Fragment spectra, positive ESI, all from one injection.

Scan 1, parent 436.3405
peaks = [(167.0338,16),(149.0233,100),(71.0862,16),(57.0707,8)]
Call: C26H46NO4+; most likely C26H42O4 as [M+NH4]+. No structure assigned. Retention time: 13.1 min.
Chance of each structure for C26H42O4 [M+NH4]+: Dinonyl phthalate, CCCCCCCCCOC(=O)c1ccccc1C(=O)OCCCCCCCCC: 11%; Octyl decyl phthalate, CCCCCCCCCCOC(=O)c1ccccc1C(=O)OCCCCCCCC: 5%; 1-O-heptyl 2-O-undecyl benzene-1,2-dicarboxylate, CCCCCCCCCCCOC(=O)c1ccccc1C(=O)OCCCCCCC: 4%; bis(2-ethylheptyl) benzene-1,2-dicarboxylate, CCCCCC(CC)COC(=O)c1ccccc1C(=O)OCC(CC)CCCCC: 3%; something else: 77%

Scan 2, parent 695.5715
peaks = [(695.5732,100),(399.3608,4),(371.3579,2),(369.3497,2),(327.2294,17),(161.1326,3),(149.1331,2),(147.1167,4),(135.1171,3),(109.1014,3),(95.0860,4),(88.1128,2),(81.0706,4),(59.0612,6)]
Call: Fragments: 327.2294 C20H32NaO2+, 147.1167 C11H15+, 95.0860 C7H11+. Tentatively the lipid CE 20:4 (C47H76O2, [M+Na]+). Retention time: 13.1 min.

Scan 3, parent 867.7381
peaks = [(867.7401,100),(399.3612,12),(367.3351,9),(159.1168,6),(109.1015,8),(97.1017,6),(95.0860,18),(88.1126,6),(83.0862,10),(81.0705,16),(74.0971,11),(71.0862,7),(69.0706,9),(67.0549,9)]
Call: Ion formula probably C54H100NaO6+. Retention time: 13.1 min.

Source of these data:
Species: Homo sapiens
This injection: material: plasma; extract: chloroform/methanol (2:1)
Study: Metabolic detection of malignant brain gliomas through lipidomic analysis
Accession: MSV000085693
